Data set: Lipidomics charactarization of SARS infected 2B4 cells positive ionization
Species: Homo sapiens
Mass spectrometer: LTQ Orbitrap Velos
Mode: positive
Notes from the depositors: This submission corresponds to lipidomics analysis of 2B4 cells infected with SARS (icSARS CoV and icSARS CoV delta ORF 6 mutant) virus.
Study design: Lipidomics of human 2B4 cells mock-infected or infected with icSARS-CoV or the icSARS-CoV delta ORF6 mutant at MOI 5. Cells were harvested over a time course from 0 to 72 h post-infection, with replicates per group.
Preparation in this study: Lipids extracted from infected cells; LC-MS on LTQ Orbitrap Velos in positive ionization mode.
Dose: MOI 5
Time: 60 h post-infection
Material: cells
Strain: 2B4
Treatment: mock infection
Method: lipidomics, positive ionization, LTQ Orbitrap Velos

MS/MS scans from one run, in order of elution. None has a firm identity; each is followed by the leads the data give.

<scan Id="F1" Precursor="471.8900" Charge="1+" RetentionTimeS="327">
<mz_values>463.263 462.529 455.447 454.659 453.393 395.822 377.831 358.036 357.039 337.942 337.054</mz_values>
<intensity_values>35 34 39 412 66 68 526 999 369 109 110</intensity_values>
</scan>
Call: Likely inorganic or metal-containing ion. This scan alone may not settle the call.

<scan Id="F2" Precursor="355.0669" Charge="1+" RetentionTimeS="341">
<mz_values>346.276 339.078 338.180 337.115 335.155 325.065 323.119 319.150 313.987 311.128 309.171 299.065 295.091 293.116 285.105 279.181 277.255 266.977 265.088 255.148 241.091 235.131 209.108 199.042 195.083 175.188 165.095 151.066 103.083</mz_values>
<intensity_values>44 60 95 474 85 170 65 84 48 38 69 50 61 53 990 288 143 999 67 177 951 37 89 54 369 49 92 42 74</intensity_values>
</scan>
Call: Likely siloxane background ion. This scan alone may not settle the call.

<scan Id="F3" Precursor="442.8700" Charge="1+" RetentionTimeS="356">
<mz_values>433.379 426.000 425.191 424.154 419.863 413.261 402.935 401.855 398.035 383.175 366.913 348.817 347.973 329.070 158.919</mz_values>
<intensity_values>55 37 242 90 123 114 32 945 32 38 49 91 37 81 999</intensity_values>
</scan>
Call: Likely inorganic or metal-containing ion. This scan alone may not settle the call.

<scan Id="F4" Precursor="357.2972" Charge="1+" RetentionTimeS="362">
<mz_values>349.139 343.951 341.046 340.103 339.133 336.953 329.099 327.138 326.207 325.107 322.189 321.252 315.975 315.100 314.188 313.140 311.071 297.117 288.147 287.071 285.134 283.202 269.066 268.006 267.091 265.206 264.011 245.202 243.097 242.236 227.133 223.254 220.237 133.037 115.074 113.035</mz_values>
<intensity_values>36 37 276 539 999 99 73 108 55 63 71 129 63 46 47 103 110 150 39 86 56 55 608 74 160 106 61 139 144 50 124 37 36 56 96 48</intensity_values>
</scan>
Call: Tentative composition C21H41O4+. Much of the strong signal is not assigned to this ion.

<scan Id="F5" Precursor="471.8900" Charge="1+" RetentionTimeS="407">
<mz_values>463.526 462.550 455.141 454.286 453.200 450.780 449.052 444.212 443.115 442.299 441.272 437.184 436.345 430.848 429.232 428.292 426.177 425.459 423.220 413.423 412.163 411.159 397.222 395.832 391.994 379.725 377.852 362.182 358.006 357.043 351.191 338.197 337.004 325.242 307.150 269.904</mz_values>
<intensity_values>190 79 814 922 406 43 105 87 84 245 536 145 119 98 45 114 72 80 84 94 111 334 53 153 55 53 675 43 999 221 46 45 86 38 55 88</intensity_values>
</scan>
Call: Likely inorganic or metal-containing ion. This scan alone may not settle the call.

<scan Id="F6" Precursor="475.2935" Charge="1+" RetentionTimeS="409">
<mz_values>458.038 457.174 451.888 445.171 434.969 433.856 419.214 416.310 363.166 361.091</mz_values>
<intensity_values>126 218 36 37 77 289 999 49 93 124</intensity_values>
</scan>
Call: Tentative composition C28H44O4P+. This scan alone may not settle the call. Much of the strong signal is not assigned to this ion.

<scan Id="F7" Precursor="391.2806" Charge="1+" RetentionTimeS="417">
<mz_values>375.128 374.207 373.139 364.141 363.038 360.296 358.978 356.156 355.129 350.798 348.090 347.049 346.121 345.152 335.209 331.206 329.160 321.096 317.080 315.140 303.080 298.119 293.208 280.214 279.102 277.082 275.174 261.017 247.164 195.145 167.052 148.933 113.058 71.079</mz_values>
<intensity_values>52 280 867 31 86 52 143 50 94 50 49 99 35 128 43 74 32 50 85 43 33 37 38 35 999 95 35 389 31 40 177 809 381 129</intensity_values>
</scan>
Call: Tentative composition C24H39O4+. This scan alone may not settle the call. Much of the strong signal is not assigned to this ion.

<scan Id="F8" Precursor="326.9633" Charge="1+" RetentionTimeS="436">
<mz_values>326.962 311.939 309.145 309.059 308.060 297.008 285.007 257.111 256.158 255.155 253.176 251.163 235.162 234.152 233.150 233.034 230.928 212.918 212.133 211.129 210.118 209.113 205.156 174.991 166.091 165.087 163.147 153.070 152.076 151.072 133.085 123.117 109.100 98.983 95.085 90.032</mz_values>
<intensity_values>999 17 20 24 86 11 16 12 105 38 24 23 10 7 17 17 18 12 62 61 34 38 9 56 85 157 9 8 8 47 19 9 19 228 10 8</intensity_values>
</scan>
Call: Low-mass fragments fit 109.100 C8H13+. Formula: undetermined. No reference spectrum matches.

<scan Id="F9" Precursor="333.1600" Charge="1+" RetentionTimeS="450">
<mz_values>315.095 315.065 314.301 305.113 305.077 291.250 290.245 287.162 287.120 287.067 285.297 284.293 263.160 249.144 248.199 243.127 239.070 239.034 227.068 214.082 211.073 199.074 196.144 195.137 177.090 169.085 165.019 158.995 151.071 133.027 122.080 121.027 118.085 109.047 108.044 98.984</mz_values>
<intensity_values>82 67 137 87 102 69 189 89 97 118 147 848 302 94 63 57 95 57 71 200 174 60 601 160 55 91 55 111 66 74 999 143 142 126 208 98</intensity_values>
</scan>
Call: Low-mass fragments fit 122.080 C4H12NO3+, 118.085 C5H12NO2+, 108.044 C6H6NO+. Formula: undetermined. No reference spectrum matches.

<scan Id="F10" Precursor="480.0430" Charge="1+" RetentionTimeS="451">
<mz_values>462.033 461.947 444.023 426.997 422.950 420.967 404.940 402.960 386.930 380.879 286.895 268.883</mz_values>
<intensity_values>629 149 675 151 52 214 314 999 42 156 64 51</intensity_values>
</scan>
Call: Likely inorganic or metal-containing ion.

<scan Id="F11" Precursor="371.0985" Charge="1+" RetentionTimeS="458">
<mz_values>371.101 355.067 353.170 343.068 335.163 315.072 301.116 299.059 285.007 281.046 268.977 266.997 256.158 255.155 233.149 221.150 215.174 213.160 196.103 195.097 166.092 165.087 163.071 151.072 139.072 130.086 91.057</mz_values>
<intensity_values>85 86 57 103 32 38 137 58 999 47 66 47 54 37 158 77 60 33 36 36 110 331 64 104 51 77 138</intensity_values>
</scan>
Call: Losses from the precursor: C2H4 to 343.068. Low-mass fragments fit 130.086 C6H12NO2+. Formula: undetermined. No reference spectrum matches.

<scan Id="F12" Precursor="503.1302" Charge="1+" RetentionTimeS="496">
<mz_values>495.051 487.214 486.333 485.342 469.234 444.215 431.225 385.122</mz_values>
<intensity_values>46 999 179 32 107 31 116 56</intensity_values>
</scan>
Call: Tentative composition C29H19N4O5+. This scan alone may not settle the call. Much of the strong signal is not assigned to this ion.

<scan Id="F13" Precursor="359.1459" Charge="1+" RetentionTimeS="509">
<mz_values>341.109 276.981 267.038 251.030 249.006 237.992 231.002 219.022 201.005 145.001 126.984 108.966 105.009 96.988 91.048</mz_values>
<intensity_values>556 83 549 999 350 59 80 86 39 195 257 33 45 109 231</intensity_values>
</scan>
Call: Ion formula C20H23O6+; adduct and structure open. This scan alone may not settle the call. Much of the strong signal is not assigned to this ion.

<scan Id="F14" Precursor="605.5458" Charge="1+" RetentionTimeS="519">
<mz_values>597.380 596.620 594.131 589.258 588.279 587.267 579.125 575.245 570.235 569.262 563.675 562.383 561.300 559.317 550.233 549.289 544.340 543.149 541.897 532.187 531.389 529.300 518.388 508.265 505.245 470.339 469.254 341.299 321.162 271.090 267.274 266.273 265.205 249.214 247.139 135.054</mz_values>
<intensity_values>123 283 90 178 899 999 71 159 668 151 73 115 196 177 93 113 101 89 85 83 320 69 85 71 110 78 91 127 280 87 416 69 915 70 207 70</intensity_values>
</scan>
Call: Ion formula C39H73O4+; adduct and structure open. This scan alone may not settle the call. Much of the strong signal is not assigned to this ion.

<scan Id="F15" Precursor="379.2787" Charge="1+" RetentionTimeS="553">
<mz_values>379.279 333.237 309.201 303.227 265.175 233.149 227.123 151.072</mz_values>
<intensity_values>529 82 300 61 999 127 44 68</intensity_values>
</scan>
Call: Tentative formulas, best first: C21H40NaO4+ (97% of fragment height). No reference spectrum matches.

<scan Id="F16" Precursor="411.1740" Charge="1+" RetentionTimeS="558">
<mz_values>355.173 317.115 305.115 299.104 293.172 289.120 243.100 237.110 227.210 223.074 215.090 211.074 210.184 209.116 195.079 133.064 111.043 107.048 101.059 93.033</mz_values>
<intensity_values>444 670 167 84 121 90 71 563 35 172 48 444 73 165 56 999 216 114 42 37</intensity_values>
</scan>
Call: Low-mass fragments fit 111.043 C6H7O2+, 107.048 C7H7O+. Formula: undetermined. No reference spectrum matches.
